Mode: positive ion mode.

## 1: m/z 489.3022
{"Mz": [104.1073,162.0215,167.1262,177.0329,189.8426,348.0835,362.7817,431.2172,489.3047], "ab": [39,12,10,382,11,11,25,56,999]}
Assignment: Best ion formula, uncertain: C23H46NaO9+. Another ion of the same compound would help confirm this. RT = 961 s

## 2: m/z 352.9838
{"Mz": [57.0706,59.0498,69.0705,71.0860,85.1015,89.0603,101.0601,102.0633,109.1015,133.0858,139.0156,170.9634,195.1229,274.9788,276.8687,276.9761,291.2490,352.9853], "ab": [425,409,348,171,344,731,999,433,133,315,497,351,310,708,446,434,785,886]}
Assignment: By mass alone: 133.0858 C6H13O3+, 109.1015 C8H13+, 101.0601 C5H9O2+, 89.0603 C4H9O2+, 85.1015 C6H13+, 71.0860 C5H11+, 69.0705 C5H9+, 59.0498 C3H7O+. Commonly read as 133.0858 (polyethylene glycol unit), 89.0603 (polyethylene glycol unit), though other structures fit. RT = 962 s

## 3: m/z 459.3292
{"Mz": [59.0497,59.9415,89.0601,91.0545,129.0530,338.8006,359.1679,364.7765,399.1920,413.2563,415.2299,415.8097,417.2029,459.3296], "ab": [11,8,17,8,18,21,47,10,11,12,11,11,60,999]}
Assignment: Best ion formula, uncertain: C23H48NaO7+. A better scan would help confirm this. RT = 962 s

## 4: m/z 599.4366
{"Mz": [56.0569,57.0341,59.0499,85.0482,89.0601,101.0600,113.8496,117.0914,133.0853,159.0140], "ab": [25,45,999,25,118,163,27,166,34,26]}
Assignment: Tentatively CC(O)COC(C)COC(C)COC(C)COC(C)COCC(C)OCC(C)OCC(C)OCC(C)OCC(C)O or a related isomer (C30H62O11, [M+H]+). Confidence 0.52. RT = 964 s.
Peak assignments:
  57.0341 C3H5O+
  59.0499 C3H7O+
  89.0601 C4H9O2+
  101.0600 C5H9O2+
  117.0914 C6H13O2+
Chance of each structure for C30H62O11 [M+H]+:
  PPG (10), CC(O)COC(C)COC(C)COC(C)COC(C)COC(C)COC(C)COC(C)COC(C)COC(C)CO, p=30%
  CC(O)COC(C)COC(C)COC(C)COC(C)COCC(C)OCC(C)OCC(C)OCC(C)OCC(C)O, p=13%
  other, p=57%

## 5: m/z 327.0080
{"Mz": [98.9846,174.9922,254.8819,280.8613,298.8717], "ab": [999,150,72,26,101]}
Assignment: Best ion formula, uncertain: C9H19Cl3O4P+. RT = 964 s

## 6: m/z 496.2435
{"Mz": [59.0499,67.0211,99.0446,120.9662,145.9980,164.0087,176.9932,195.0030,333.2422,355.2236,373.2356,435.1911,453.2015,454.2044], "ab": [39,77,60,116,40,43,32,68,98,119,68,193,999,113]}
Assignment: Likely formula C23H40NO7P ([M+Na]+, ion C23H40NNaO7P+). Class: Glycerophospholipids. Confidence 0.98. RT = 964 s.
Peak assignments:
  99.0446 C5H7O2+
  164.0087 C2H8NNaO4P+
  195.0030 C3H9NaO6P+
  435.1911 C21H33NaO6P+ (loss of C2H7NO)
  453.2015 C21H35NaO7P+ (loss of C2H5N)

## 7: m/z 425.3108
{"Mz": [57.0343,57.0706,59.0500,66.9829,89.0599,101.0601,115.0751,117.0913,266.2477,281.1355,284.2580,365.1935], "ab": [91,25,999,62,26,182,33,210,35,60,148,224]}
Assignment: [M+H]+ of C21H44O8, probably PPG (7), CC(O)COC(C)COC(C)COC(C)COC(C)COC(C)COC(C)CO. Confidence 0.70. RT = 964 s.
Peak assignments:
  57.0343 C3H5O+
  59.0500 C3H7O+
  101.0601 C5H9O2+
  117.0913 C6H13O2+
Chance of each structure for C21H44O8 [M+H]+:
  PPG (7), CC(O)COC(C)COC(C)COC(C)COC(C)COC(C)COC(C)CO, p=70%
  other, p=30%

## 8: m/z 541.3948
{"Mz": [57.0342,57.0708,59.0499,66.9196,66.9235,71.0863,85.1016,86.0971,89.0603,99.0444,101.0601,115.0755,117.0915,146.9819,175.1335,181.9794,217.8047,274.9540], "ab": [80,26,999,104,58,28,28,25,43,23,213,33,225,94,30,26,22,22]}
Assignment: [M+H]+ of C27H56O10; best candidate, uncertain: PPG (9), CC(O)COC(C)COC(C)COC(C)COC(C)COC(C)COC(C)COC(C)COC(C)CO. Confidence 0.69. RT = 965 s.
Peak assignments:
  57.0342 C3H5O+
  59.0499 C3H7O+
  89.0603 C4H9O2+
  101.0601 C5H9O2+
  117.0915 C6H13O2+
Chance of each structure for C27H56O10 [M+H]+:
  PPG (9), CC(O)COC(C)COC(C)COC(C)COC(C)COC(C)COC(C)COC(C)COC(C)CO, p=69%
  other, p=31%

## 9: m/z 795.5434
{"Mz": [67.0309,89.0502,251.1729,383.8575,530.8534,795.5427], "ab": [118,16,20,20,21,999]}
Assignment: Best ion formula, uncertain: C39H80NaO14+. Another ion of the same compound would help confirm this. RT = 965 s

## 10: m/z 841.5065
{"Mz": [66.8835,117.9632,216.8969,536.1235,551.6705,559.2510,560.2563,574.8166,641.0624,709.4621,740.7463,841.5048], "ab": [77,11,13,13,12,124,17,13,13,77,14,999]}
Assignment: Composition C46H74NaO12+; not identified further. A better scan would help confirm this. RT = 966 s

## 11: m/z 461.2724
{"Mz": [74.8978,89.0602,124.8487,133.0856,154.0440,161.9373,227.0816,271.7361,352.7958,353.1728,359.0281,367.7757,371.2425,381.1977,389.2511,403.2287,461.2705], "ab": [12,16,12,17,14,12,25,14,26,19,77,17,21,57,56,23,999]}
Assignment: Reads as siloxane background ion. A better scan would help confirm this. Confidence 0.93. RT = 966 s

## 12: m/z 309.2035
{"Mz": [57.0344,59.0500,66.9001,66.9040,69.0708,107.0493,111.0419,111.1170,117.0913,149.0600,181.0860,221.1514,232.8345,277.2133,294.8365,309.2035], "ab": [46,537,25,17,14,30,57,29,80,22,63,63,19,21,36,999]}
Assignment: [M+Na]+ of C16H30O4; best candidate, uncertain: 2,2,4-Trimethyl-1,3-pentadienol diisobutyrate, CC(C)C(=O)OCC(C)(C)C(OC(=O)C(C)C)C(C)C. Confidence 0.52. RT = 966 s.
Peak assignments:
  57.0344 C3H5O+
  59.0500 C3H7O+
  107.0493 C7H7O+
  111.0419 C4H8NaO2+ (loss of C12H22O2)
  111.1170 C8H15+ (loss of C8H15NaO4)
  117.0913 C6H13O2+ (loss of C10H17NaO2)
  221.1514 C12H22NaO2+ (loss of C4H8O2)
  309.2035 precursor
Chance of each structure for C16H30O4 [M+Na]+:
  2,2,4-Trimethyl-1,3-pentadienol diisobutyrate, CC(C)C(=O)OCC(C)(C)C(OC(=O)C(C)C)C(C)C, p=52%
  other, p=48%

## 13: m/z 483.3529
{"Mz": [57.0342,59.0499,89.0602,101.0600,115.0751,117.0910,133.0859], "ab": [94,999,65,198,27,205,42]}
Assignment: [M+H]+ of C24H50O9; best candidate, uncertain: PPG (8), CC(O)COC(C)COC(C)COC(C)COC(C)COC(C)COC(C)COC(C)CO. Confidence 0.58. RT = 966 s.
Peak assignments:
  57.0342 C3H5O+
  59.0499 C3H7O+
  89.0602 C4H9O2+
  101.0600 C5H9O2+
  117.0910 C6H13O2+
  133.0859 C6H13O3+
Chance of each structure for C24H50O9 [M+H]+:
  PPG (8), CC(O)COC(C)COC(C)COC(C)COC(C)COC(C)COC(C)COC(C)CO, p=58%
  other, p=42%

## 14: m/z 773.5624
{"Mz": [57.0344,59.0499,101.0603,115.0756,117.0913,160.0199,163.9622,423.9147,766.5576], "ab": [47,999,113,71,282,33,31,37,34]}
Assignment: [M+H]+ of C39H80O14, probably CC(O)COC(C)COC(C)COC(C)COC(C)COC(C)COC(C)COC(C)COC(C)COC(C)COC(C)COC(C)COC(C)CO. Confidence 0.77. RT = 966 s.
Peak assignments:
  57.0344 C3H5O+
  59.0499 C3H7O+
  101.0603 C5H9O2+
  115.0756 C6H11O2+
  117.0913 C6H13O2+
Chance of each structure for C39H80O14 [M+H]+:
  CC(O)COC(C)COC(C)COC(C)COC(C)COC(C)COC(C)COC(C)COC(C)COC(C)COC(C)COC(C)COC(C)CO, p=77%
  other, p=23%

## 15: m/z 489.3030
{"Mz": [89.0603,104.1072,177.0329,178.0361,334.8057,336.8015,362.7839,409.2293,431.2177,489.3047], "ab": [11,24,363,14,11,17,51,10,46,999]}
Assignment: Composition C23H46NaO9+; not identified further. Another ion of the same compound would help confirm this. RT = 967 s

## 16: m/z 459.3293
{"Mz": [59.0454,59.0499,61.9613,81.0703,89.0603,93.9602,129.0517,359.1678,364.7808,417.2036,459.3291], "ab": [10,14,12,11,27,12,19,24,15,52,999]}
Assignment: Best ion formula, uncertain: C23H48NaO7+. A better scan would help confirm this. RT = 969 s

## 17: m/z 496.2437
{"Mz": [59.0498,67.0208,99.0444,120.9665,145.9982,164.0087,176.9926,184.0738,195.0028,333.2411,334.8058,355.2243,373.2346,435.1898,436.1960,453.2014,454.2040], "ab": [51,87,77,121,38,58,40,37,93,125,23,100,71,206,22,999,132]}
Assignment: Likely formula C23H40NO7P ([M+Na]+, ion C23H40NNaO7P+). Confidence 0.98. RT = 970 s.
Peak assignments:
  59.0498 C3H7O+
  99.0444 C5H7O2+
  164.0087 C2H8NNaO4P+
  195.0028 C3H9NaO6P+
  333.2411 C19H34NaO3+ (loss of C4H6NO4P)
  355.2243 C21H32NaO3+ (loss of C2H8NO4P)
  453.2014 C21H35NaO7P+ (loss of C2H5N)

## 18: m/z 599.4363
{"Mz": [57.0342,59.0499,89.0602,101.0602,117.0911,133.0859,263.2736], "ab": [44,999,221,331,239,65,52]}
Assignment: Tentatively CC(O)COC(C)COC(C)COC(C)COC(C)COCC(C)OCC(C)OCC(C)OCC(C)OCC(C)O or a related isomer (C30H62O11, [M+H]+). Confidence 0.52. RT = 970 s.
Peak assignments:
  57.0342 C3H5O+
  59.0499 C3H7O+
  89.0602 C4H9O2+
  101.0602 C5H9O2+
  117.0911 C6H13O2+
  133.0859 C6H13O3+
  263.2736 C19H35+
Chance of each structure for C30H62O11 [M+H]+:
  PPG (10), CC(O)COC(C)COC(C)COC(C)COC(C)COC(C)COC(C)COC(C)COC(C)COC(C)CO, p=30%
  CC(O)COC(C)COC(C)COC(C)COC(C)COCC(C)OCC(C)OCC(C)OCC(C)OCC(C)O, p=13%
  other, p=57%

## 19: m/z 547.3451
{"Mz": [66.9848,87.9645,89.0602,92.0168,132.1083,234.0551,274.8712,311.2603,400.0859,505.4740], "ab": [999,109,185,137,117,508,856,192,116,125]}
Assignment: Composition C26H52NaO10+; not identified further. Another ion of the same compound would help confirm this. RT = 971 s

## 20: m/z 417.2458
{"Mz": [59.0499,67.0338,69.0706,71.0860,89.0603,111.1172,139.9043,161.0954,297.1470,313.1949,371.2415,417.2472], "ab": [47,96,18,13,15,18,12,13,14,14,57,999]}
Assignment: Mass differences fit CH2O2 to 371.2415. By mass alone: 111.1172 C8H15+, 89.0603 C4H9O2+, 71.0860 C5H11+, 69.0706 C5H9+. Commonly read as 89.0603 (polyethylene glycol unit), though other structures fit. RT = 971 s

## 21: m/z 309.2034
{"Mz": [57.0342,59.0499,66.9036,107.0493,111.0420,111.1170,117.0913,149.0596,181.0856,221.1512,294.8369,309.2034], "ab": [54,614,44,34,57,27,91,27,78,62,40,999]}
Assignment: [M+Na]+ of C16H30O4; best candidate, uncertain: 2,2,4-Trimethyl-1,3-pentadienol diisobutyrate, CC(C)C(=O)OCC(C)(C)C(OC(=O)C(C)C)C(C)C. Confidence 0.52. RT = 972 s.
Peak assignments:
  57.0342 C3H5O+
  59.0499 C3H7O+
  107.0493 C7H7O+
  111.0420 C4H8NaO2+ (loss of C12H22O2)
  111.1170 C8H15+ (loss of C8H15NaO4)
  117.0913 C6H13O2+ (loss of C10H17NaO2)
  221.1512 C12H22NaO2+ (loss of C4H8O2)
  309.2034 precursor
Chance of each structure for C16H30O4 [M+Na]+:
  2,2,4-Trimethyl-1,3-pentadienol diisobutyrate, CC(C)C(=O)OCC(C)(C)C(OC(=O)C(C)C)C(C)C, p=52%
  other, p=48%

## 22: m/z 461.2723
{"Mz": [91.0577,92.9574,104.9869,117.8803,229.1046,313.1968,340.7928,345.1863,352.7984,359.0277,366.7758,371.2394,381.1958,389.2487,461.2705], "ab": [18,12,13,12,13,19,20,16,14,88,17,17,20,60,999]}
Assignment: Reads as siloxane background ion. A better scan would help confirm this. Confidence 0.93. RT = 972 s

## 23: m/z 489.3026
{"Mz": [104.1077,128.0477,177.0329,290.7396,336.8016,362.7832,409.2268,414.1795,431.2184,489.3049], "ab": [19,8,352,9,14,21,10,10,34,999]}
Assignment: Composition C23H46NaO9+; not identified further. Another ion of the same compound would help confirm this. RT = 972 s

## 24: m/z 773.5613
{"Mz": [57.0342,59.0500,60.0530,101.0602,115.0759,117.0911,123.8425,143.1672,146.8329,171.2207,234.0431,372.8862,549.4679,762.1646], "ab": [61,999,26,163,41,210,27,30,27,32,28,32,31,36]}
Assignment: [M+H]+ of C39H80O14, probably CC(O)COC(C)COC(C)COC(C)COC(C)COC(C)COC(C)COC(C)COC(C)COC(C)COC(C)COC(C)COC(C)CO. Class: Organooxygen compounds. Confidence 0.77. RT = 973 s.
Peak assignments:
  57.0342 C3H5O+
  59.0500 C3H7O+
  101.0602 C5H9O2+
  115.0759 C6H11O2+
  117.0911 C6H13O2+
Chance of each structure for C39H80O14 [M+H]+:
  CC(O)COC(C)COC(C)COC(C)COC(C)COC(C)COC(C)COC(C)COC(C)COC(C)COC(C)COC(C)COC(C)CO, p=77%
  other, p=23%

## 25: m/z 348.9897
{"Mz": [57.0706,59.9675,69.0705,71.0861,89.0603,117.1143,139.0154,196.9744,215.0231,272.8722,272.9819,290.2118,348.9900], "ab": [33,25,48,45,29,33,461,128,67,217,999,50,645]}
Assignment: Likely Tris(1-chloro-2-propyl)phosphate, CC(CCl)OP(=O)(OC(C)CCl)OC(C)CCl or a close isomer (C9H18Cl3O4P, [M+Na]+). Class: Organic phosphoric acids and derivatives. Confidence 0.81. RT = 973 s.
Peak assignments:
  69.0705 C5H9+
  71.0861 C5H11+
  215.0231 C6H13ClO4P+ (loss of C3H5Cl2Na)
  272.9819 C6H13Cl2NaO4P+ (loss of C3H5Cl)
  348.9900 precursor
Chance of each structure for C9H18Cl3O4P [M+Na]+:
  Tris(1-chloro-2-propyl)phosphate, CC(CCl)OP(=O)(OC(C)CCl)OC(C)CCl, p=47%
  Tris(3-chloropropyl) phosphate, O=P(OCCCCl)(OCCCCl)OCCCCl, p=9%
  Tris(2-chloropropyl) phosphate, CC(Cl)COP(=O)(OCC(C)Cl)OCC(C)Cl, p=6%
  bis(1-chloropropan-2-yl) 2-chloropropyl phosphate, CC(Cl)COP(=O)(OC(C)CCl)OC(C)CCl, p=5%
  other, p=33%

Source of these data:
Source: Bathymodiolus brooksi
Instrument: Q Exactive
Preparation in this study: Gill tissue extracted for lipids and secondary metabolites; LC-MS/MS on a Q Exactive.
Material: gill tissue
Title: Bathymodiolus comp
Repository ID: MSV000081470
